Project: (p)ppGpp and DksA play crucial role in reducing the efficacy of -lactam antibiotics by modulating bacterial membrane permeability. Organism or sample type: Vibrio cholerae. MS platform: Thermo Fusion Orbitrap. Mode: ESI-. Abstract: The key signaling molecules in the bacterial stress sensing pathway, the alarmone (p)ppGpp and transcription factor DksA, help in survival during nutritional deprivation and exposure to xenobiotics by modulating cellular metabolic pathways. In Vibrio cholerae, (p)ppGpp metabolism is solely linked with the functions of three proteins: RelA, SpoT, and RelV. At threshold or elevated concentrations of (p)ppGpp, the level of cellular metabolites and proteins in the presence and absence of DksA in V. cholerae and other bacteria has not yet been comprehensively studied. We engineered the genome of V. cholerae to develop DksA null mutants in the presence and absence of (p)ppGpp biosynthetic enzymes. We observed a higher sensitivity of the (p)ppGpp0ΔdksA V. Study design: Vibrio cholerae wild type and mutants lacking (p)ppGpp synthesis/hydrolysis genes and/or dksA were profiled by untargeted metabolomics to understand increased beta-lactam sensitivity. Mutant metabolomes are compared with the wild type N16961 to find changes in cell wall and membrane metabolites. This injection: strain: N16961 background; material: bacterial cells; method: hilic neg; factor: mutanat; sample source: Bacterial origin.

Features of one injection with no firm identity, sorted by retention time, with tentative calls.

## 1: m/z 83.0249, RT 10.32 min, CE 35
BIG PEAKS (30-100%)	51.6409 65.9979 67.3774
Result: Ion formula probably C3H3N2O-. A better scan would help confirm this. Some main peaks are unassigned, so the spectrum may be mixed.

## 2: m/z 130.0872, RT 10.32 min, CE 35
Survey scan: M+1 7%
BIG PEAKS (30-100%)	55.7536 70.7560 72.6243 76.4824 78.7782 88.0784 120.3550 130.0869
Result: Ion formula probably C6H12NO2-. A better scan would help confirm this. Some main peaks are unassigned, so the spectrum may be mixed.

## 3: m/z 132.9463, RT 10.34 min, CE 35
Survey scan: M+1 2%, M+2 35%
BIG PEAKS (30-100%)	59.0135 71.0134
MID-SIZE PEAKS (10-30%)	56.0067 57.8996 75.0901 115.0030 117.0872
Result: No confident match or formula.

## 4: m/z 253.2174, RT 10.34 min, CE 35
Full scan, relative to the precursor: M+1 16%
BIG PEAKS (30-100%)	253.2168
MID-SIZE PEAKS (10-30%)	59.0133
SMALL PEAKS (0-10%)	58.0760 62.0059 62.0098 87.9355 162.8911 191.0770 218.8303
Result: Ion formula probably C16H29O2-.

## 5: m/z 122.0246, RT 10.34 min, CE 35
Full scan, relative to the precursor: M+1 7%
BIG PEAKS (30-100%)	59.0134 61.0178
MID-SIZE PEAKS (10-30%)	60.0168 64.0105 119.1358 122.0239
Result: Composition C6H4NO2-; not identified further. A better scan would help confirm this.

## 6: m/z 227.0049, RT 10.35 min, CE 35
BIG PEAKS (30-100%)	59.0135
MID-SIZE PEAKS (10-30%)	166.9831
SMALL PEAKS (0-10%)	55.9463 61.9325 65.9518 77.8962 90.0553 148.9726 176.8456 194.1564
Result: Formula candidates: C6H11O5S2- (30% of fragment height). The spectrum may be mixed.

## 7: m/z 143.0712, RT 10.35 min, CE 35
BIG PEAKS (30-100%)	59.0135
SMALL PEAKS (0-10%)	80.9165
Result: Ion C7H11O3-, likely [M-H]- of C7H12O3; structure open. The spectrum may be mixed.
Assigned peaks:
59.0135 = C2H3O2- loss of C5H8O

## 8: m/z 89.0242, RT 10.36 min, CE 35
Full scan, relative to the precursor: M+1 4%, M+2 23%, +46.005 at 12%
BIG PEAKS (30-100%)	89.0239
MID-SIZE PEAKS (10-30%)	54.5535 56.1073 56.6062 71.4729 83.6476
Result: Ion formula probably C3H5O3-. A better scan would help confirm this. Some main peaks are unassigned, so the spectrum may be mixed.

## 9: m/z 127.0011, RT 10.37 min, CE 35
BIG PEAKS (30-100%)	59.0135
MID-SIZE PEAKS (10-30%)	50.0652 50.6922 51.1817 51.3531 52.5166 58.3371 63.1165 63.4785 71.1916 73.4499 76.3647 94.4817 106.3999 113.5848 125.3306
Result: Ion formula probably C3H4NaO4-. Another ion of the same compound would help confirm this. Some main peaks are unassigned, so the spectrum may be mixed.

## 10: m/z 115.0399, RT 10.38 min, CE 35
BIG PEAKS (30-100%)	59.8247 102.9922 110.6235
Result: Ion formula probably C5H7O3-. A better scan would help confirm this. Some main peaks are unassigned, so the spectrum may be mixed. The spectrum may be mixed.

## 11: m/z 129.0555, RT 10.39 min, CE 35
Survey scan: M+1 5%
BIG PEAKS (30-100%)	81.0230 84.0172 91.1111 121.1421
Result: Ion formula probably C6H9O3-. A better scan would help confirm this. Some main peaks are unassigned, so the spectrum may be mixed.

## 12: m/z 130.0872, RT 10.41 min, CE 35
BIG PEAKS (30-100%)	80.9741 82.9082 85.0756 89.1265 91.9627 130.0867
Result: Ion formula probably C6H12NO2-. A better scan would help confirm this. Some main peaks are unassigned, so the spectrum may be mixed.

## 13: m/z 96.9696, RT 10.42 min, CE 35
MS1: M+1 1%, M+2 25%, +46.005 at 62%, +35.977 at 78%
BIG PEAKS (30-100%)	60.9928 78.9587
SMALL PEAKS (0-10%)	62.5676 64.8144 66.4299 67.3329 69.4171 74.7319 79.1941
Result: Ion CH2ClO3-, likely [M-H]- of CH3ClO3; structure open. A better scan would help confirm this.
Structure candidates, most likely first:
0.25 chloromethanetriol, OC(O)(O)Cl as [M-H]-
0.04 Carbonic acid, O=C(O)O as [M+Cl]-
0.71 not listed
Assigned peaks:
60.9928 = CHO3- loss of HCl
78.9587 = CClO2- loss of H2O

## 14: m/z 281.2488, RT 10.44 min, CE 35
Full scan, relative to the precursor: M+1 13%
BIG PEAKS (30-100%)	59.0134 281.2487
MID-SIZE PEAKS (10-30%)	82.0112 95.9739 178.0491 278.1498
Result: Ion formula probably C18H33O2-.

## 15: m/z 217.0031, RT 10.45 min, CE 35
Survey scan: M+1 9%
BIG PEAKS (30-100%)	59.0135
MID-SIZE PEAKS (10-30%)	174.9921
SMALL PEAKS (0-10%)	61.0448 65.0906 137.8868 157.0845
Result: Losses from the precursor: C2H2O to 174.9921. Formula candidates: C4H11O6P2- (59% of fragment height).

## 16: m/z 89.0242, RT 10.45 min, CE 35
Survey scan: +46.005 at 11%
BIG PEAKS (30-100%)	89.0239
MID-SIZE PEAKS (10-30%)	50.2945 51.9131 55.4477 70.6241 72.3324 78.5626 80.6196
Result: Ion formula probably C3H5O3-. A better scan would help confirm this. Some main peaks are unassigned, so the spectrum may be mixed.

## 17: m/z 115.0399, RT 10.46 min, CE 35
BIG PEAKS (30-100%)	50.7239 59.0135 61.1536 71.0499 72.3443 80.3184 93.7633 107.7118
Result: Ion C5H7O3-, likely [M-H]- of C5H8O3; structure open. Some main peaks are unassigned, so the spectrum may be mixed. The spectrum may be mixed.

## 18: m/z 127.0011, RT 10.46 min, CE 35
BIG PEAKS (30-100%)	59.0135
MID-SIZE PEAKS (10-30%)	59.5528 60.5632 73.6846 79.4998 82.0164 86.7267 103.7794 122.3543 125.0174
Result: Ion formula probably C3H4NaO4-. Another ion of the same compound would help confirm this. Some main peaks are unassigned, so the spectrum may be mixed.

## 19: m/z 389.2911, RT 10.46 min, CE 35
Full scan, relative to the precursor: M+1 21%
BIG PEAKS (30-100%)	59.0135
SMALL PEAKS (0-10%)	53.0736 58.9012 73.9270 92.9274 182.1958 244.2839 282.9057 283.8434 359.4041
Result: Ion formula probably C21H41O6-.
Assigned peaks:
59.0135 = C2H3O2-

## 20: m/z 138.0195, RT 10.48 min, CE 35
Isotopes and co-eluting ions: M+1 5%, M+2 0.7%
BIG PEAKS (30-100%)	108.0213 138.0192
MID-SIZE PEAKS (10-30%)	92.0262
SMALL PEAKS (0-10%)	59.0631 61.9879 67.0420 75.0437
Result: Composition C6H4NO3-; not identified further.

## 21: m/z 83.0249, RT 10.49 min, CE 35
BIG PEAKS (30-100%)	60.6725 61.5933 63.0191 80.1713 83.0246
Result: Ion formula probably C3H3N2O-. A better scan would help confirm this. Some main peaks are unassigned, so the spectrum may be mixed.

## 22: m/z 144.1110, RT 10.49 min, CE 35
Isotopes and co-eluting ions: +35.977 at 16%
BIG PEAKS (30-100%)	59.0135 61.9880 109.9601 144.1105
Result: Ion formula probably C8H15O2-. What was isolated is the M+1 isotope of that ion.
